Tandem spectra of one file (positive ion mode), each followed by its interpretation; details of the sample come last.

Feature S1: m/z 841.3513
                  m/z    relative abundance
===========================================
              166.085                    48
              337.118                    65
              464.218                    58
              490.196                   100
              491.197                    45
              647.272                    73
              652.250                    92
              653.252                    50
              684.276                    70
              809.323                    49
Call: Tentatively COC(=O)C1C(=O)c2c([nH]c(Cc3[nH]c(C=O)c(C)c3CCOC3OC(CO)C(O)C(O)C3O)c2C)C1c1[nH]c(CC2NC(=O)C(C(O)CO)=C2C)c(C)c1CCC(=O)O or a related isomer (C41H52N4O15, [M+H]+). Elutes at 246 s.
Fragment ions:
- 166.085 = C9H12NO2+
- 490.196 = C27H28N3O6+
- 809.323 = C40H49N4O14+ (CH4O lost)
Structure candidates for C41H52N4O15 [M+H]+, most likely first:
- COC(=O)C1C(=O)c2c([nH]c(Cc3[nH]c(C=O)c(C)c3CCOC3OC(CO)C(O)C(O)C3O)c2C)C1c1[nH]c(CC2NC(=O)C(C(O)CO)=C2C)c(C)c1CCC(=O)O (0.69)
- not listed (0.31)

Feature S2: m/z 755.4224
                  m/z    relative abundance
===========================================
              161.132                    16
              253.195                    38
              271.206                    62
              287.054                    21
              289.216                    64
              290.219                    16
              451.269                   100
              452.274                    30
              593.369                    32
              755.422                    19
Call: Ion formula probably C39H63O14+. Elutes at 251 s.
Fragment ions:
- 161.132 = C12H17+
- 253.195 = C19H25+
- 271.206 = C19H27O+
- 287.054 = C15H11O6+
- 289.216 = C19H29O2+
- 451.269 = C25H39O7+
- 593.369 = C33H53O9+
- 755.422 = C39H63O14+ (precursor)

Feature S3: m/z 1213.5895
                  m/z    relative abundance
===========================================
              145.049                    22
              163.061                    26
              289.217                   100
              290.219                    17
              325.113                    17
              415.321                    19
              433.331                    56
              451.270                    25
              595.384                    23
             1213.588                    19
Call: Tentatively CC1CCC2(OC1)OC1CC3C4CCC5CC(OC6OC(CO)C(OC7OC(CO)C(O)C(OC8OCC(O)C(O)C8O)C7OC7OC(CO)C(OC8OC(CO)C(O)C(O)C8O)C(O)C7O)C(O)C6O)C(O)CC5(C)C4CCC3(C)C1C2C or a related isomer (C56H92O28, [M+H]+). Class: Steroids and steroid derivatives. Elutes at 257 s.
Fragment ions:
- 145.049 = C6H9O4+
- 163.061 = C6H11O5+
- 289.217 = C19H29O2+
- 325.113 = C12H21O10+
- 415.321 = C27H43O3+
- 433.331 = C27H45O4+
- 451.270 = C25H39O7+
- 1213.588 = C56H93O28+ (precursor)

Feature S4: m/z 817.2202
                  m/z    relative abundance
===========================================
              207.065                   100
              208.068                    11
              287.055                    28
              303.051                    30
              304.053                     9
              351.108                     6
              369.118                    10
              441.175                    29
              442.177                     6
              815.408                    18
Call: C38H41O20+; most likely C38H40O20 as [M+H]+. No structure assigned. Class: Flavonoids. Elutes at 258 s.
Fragment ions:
- 207.065 = C11H11O4+
- 287.055 = C15H11O6+
- 303.051 = C15H11O7+
- 351.108 = C17H19O8+
- 369.118 = C17H21O9+
- 441.175 = C21H29O10+
Structure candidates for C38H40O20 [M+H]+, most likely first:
- COc1cc(C=CC(=O)OC2C(OC3C(CO)OC(Oc4c(-c5ccc(O)cc5)oc5cc(O)cc(O)c5c4=O)C(O)C3O)OC(CO)C(O)C2O)cc(OC)c1O (0.14)
- COc1cc(C=CC(=O)OC2C(Oc3c(-c4ccc(OC5OC(CO)C(O)C(O)C5O)cc4)oc4cc(O)cc(O)c4c3=O)OC(CO)C(O)C2O)cc(OC)c1O (0.07)
- COc1cc(C=CC(=O)OCC2OC(Oc3cc(O)c4c(=O)c(OC5OC(CO)C(O)C(O)C5O)c(-c5ccc(O)cc5)oc4c3)C(O)C(O)C2O)cc(OC)c1O (0.07)
- COc1cc(C=CC(=O)OCC2OC(Oc3c(-c4ccc(O)cc4)oc4cc(OC5OC(CO)C(O)C(O)C5O)cc(O)c4c3=O)C(O)C(O)C2O)cc(OC)c1O (0.06)
- COc1cc(C=CC(=O)OC2C(Oc3c(-c4ccc(O)c(O)c4)oc4cc(O)cc(O)c4c3=O)OC(COC3OC(C)C(O)C(O)C3O)C(O)C2O)cc(OC)c1O (0.05)
- not listed (0.61)

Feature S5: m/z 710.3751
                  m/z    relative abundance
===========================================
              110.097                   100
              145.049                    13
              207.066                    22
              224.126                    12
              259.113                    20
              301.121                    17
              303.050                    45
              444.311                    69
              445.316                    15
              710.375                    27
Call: Fragments with one fitting formula: 110.097 C7H12N+. Elutes at 265 s.

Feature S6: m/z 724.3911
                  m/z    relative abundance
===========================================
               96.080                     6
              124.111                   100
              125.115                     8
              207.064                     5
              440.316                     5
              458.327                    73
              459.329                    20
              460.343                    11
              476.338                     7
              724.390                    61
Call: Ion formula probably C37H58NO13+. Elutes at 266 s.
Fragment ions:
- 96.080 = C6H10N+
- 124.111 = C8H14N+
- 207.064 = C11H11O4+
- 440.316 = C28H42NO3+
- 458.327 = C28H44NO4+
- 460.343 = C28H46NO4+
- 476.338 = C28H46NO5+
- 724.390 = C37H58NO13+ (precursor)

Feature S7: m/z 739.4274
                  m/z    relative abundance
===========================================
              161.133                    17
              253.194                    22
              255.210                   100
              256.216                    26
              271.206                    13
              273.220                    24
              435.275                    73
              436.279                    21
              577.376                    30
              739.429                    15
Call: Ion formula probably C39H63O13+. Elutes at 269 s.
Fragment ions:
- 161.133 = C12H17+
- 253.194 = C19H25+
- 255.210 = C19H27+
- 271.206 = C19H27O+
- 273.220 = C19H29O+
- 435.275 = C25H39O6+
- 577.376 = C33H53O8+
- 739.429 = C39H63O13+ (precursor)

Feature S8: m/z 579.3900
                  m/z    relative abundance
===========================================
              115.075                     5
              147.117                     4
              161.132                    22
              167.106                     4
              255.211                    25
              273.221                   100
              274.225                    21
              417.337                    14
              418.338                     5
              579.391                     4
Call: [M+H]+ of C33H54O8; probably Timosaponin a1, CC1CCC2(OC1)OC1CC3C4CCC5CC(OC6OC(CO)C(O)C(O)C6O)CCC5(C)C4CCC3(C)C1C2C or a near isomer. Elutes at 272 s.
Fragment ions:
- 115.075 = C6H11O2+
- 147.117 = C11H15+
- 161.132 = C12H17+
- 167.106 = C10H15O2+
- 255.211 = C19H27+
- 273.221 = C19H29O+
- 417.337 = C27H45O3+
- 579.391 = C33H55O8+ (precursor)
Structure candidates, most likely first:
- Timosaponin a1, CC1CCC2(OC1)OC1CC3C4CCC5CC(OC6OC(CO)C(O)C(O)C6O)CCC5(C)C4CCC3(C)C1C2C as [M+H]+ (0.13)
- Asparagoside B, CC(CCC1(O)OC2CC3C4CCC5CC(O)CCC5(C)C4CCC3(C)C2C1C)COC1OC(CO)C(O)C(O)C1O as [M+H-H2O]+ (0.07)
- not listed (0.80)

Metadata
Source given for the study: Homo sapiens
MS platform: maXis
Material: chili.pepper
Method: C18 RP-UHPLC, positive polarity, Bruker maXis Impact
Extract: ethanol
Title: CIAO C18-LC-MS/MS Positive Polarity
Keywords: fecal, plasma, food
Accession: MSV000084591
